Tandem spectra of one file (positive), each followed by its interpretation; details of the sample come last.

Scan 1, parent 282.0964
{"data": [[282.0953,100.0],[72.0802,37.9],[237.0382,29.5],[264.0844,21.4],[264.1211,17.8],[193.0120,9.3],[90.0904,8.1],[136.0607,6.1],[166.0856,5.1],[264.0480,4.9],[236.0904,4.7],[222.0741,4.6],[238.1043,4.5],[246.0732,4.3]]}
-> Best ion formula, uncertain: C13H16NO6+. Estimated probability 0.82. Retention 1.0 min.
Structure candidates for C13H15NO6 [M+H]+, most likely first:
- 2-[2-(dimethylamino)ethoxycarbonyl]terephthalic acid, CN(C)CCOC(=O)c1cc(C(=O)O)ccc1C(=O)O (0.21)
- other (0.79)
Fragment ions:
- 72.0802 C4H10N+
- 136.0607 C4H10NO4+
- 166.0856 C9H12NO2+
- 193.0120 C9H5O5+ (C4H11NO lost)
- 222.0741 C11H12NO4+ (C2H4O2 lost)
- 236.0904 C12H14NO4+ (CH2O2 lost)
- 237.0382 C11H9O6+ (C2H7N lost)
- 264.0844 C13H14NO5+ (H2O lost)
- 282.0953 C13H16NO6+ (precursor)

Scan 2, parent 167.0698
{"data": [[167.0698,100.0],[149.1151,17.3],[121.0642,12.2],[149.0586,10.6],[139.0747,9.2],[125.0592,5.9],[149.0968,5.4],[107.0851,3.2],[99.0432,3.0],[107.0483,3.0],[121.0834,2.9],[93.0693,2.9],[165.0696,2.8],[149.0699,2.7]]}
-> Ion formula C9H11O3+; adduct and structure open. Estimated probability 1.00. Retention 1.1 min.
Fragment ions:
- 93.0693 C7H9+ (C2H2O3 lost)
- 99.0432 C5H7O2+ (C4H4O lost)
- 107.0483 C7H7O+ (C2H4O2 lost)
- 121.0642 C8H9O+ (CH2O2 lost)
- 125.0592 C7H9O2+ (C2H2O lost)
- 139.0747 C8H11O2+ (CO lost)
- 149.0586 C9H9O2+ (H2O lost)
- 167.0698 C9H11O3+ (precursor)

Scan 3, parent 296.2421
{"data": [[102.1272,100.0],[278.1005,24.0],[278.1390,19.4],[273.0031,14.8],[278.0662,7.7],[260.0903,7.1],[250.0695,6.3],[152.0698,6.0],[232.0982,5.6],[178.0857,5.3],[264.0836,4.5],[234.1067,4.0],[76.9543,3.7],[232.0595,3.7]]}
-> By mass alone: 102.1272 C6H16N+. Retention 1.6 min.

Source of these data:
Source given for the study: environmental samples
Acquired on: LTQ Orbitrap Elite
Sample metadata: material: sea spray aerosol on filter
Data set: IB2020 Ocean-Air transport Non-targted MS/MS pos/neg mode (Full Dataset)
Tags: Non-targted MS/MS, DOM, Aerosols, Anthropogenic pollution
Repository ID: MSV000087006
